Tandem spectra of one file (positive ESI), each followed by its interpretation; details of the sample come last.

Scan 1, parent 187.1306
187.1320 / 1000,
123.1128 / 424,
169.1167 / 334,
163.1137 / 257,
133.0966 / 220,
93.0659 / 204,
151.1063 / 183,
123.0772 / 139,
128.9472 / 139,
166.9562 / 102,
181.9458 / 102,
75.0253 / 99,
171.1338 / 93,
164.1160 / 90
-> Tentative composition C10H19O3+. This ion alone may not settle the call. Retention time: 185 s.

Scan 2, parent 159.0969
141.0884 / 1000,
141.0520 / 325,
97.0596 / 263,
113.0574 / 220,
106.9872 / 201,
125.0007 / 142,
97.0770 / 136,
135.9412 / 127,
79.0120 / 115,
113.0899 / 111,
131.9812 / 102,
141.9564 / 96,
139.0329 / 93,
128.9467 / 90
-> Mass differences fit CH2O2 to 113.0899. Low-mass fragments fit 97.0770 C5H9N2+. No formula scored well. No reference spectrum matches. Retention time: 67 s.

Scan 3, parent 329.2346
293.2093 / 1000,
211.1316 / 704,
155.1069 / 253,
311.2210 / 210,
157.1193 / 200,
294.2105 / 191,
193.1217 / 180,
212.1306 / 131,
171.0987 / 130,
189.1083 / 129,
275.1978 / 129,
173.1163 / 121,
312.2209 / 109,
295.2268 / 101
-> Tentative composition C18H33O5+. This ion alone may not settle the call. Confidence 0.84. Retention time: 213 s.
Peak formulas, by exact mass: 155.1069 C9H15O2+ loss of C9H18O3; 173.1163 C9H17O3+ loss of C9H16O2; 211.1316 C12H19O3+ loss of C6H14O2; 275.1978 C18H27O2+ loss of 3 H2O; 293.2093 C18H29O3+ loss of 2 H2O; 311.2210 C18H31O4+ loss of H2O

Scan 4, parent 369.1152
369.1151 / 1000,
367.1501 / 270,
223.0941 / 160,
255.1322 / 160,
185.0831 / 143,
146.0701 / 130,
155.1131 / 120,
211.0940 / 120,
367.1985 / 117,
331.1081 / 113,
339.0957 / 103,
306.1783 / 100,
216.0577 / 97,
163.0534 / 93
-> Composition C15H22NaO9+; not identified further. This ion alone may not settle the call. Retention time: 135 s.

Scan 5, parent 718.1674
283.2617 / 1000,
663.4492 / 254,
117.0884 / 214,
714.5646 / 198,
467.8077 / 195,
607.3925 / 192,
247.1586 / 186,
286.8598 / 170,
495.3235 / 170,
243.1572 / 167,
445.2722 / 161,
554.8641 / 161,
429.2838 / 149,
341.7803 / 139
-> No formula scored well. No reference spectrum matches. Retention time: 423 s.

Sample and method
Species: Homo sapiens
MS platform: maXis
Sample: clinical group: healthy; material: skin
Study: DrugMetabolism
Tags: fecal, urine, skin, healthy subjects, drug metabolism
